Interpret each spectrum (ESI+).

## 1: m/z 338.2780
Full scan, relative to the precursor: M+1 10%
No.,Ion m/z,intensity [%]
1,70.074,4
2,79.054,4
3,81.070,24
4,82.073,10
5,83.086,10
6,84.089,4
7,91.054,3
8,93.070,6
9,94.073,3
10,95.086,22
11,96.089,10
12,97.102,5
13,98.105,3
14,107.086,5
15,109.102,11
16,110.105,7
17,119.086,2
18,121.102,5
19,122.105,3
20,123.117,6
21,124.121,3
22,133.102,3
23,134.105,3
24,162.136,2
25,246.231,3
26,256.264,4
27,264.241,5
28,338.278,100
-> A weak lead: MG 18:2, C21H38O4, [M+H-H2O]+. The selected precursor is its M+1 isotope peak. Confidence 0.54. It comes off at 6.5 min. Collision energy 30.

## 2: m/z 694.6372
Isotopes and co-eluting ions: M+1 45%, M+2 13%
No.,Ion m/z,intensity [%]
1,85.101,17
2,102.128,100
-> Tentative composition C43H84NO5+. Confidence 0.55. It comes off at 6.4 min. Collision energy 30.
Peaks: 85.101: C6H13+

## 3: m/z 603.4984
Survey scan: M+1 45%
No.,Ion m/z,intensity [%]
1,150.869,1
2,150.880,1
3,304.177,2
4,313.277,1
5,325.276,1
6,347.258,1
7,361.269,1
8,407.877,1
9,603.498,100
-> Tentative composition C36H68NaO5+. It comes off at 6.7 min. Collision energy 30.

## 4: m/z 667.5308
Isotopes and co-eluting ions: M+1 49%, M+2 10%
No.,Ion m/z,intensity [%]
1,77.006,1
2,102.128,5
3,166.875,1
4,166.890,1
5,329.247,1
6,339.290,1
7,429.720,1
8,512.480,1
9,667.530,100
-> The ion is C41H72NaO5+. Another ion of the same compound would help confirm this. It comes off at 6.7 min. Collision energy 30.

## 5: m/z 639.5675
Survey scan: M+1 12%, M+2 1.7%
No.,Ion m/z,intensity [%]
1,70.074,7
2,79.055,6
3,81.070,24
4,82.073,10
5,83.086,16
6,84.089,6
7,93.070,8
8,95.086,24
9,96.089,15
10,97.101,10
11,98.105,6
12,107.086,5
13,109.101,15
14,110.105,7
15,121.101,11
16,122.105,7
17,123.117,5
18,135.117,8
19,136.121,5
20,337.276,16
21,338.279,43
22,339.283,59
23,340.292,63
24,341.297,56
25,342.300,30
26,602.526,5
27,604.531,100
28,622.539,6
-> Precursor loses H2O + NH3 to 604.531. Small ions: 135.117 C10H15+, 123.117 C9H15+, 121.101 C9H13+, 109.101 C8H13+, 97.101 C7H13+, 95.086 C7H11+, 93.070 C7H9+, 83.086 C6H11+, 81.070 C6H9+, 79.055 C6H7+. No confident formula. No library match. It comes off at 6.5 min. Collision energy 30.

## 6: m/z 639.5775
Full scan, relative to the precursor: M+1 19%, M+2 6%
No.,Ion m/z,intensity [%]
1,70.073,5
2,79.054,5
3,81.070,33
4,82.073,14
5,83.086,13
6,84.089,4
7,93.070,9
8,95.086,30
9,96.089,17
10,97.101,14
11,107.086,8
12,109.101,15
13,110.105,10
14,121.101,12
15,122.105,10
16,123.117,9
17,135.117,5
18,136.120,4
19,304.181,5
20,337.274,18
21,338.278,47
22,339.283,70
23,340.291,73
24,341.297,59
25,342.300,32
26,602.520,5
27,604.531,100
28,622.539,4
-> The ion is C39H76NO5+. The selected precursor is its M+1 isotope peak. It comes off at 6.5 min. Collision energy 30.

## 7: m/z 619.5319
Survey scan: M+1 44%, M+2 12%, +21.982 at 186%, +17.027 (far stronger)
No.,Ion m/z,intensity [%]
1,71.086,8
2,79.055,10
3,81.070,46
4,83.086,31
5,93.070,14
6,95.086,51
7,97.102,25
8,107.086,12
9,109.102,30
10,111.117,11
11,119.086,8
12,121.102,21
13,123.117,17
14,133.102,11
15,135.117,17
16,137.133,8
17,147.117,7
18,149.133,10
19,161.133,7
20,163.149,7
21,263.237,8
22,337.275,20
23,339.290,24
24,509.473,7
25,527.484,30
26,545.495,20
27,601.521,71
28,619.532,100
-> Ion C39H71O5+, likely [M+H]+ of C39H70O5; structure open. Confidence 0.80. It comes off at 6.6 min. Collision energy 30.
Peaks: 71.086: C5H11+ | 79.055: C6H7+ | 81.070: C6H9+ | 83.086: C6H11+ | 93.070: C7H9+ | 95.086: C7H11+ | 97.102: C7H13+ | 107.086: C8H11+ | 109.102: C8H13+ | 111.117: C8H15+ | 119.086: C9H11+ | 121.102: C9H13+ | 123.117: C9H15+ | 133.102: C10H13+ | 135.117: C10H15+ | 137.133: C10H17+ | 147.117: C11H15+ | 149.133: C11H17+ | 161.133: C12H17+ | 163.149: C12H19+ | 263.237: C18H31O+ | 337.275: C21H37O3+ | 339.290: C21H39O3+ | 509.473: C36H61O+ | 527.484: C36H63O2+ (C3H8O3 lost) | 545.495: C36H65O3+ (C3H6O2 lost) | 601.521: C39H69O4+ (H2O lost) | 619.532: precursor

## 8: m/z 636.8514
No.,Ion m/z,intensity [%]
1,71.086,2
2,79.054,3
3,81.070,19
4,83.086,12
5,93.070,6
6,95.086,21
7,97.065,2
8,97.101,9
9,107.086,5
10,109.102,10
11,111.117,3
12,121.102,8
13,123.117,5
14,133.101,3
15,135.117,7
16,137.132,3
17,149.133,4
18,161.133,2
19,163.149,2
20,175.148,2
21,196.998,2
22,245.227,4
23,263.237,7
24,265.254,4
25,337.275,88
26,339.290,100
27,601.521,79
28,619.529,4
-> Small ions: 135.117 C10H15+, 121.102 C9H13+, 109.102 C8H13+, 97.101 C7H13+, 95.086 C7H11+, 93.070 C7H9+, 83.086 C6H11+, 81.070 C6H9+. No confident formula. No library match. The spectrum may be mixed. It comes off at 6.6 min. Collision energy 30.

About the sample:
Source: Homo sapiens
Acquired on: Thermo Q Exactive Plus Orbitrap
Material: jejunum lumen supernatant
Time: time point 8
Method: CSH, positive mode
Sample metadata: factor: Time point 8
Title: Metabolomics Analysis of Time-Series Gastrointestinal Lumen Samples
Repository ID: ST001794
